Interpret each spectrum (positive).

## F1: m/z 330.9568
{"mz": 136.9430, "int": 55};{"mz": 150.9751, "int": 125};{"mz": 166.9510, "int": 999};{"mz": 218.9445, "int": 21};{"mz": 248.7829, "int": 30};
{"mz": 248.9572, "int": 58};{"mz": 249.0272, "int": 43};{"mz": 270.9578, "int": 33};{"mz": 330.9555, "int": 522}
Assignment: Likely inorganic or metal-containing ion. Confidence 0.80. Retention 0.4 min.

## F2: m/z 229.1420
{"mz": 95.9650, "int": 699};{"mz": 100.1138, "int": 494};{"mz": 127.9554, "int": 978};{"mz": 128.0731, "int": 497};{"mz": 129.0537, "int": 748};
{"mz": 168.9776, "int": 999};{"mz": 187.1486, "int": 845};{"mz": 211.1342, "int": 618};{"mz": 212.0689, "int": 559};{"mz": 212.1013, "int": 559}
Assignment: No formula scored well. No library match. Retention 0.1 min.

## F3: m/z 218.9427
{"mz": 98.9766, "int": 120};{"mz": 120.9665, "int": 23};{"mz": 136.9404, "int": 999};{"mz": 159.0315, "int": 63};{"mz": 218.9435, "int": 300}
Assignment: Likely inorganic or metal-containing ion. Confidence 0.80. Retention 0.4 min.

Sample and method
Source: Rattus norvegicus
Study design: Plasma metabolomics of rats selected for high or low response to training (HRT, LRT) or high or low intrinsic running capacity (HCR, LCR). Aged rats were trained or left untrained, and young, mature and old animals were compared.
Material: plasma
Method: RP LC-QTOF
Dataset: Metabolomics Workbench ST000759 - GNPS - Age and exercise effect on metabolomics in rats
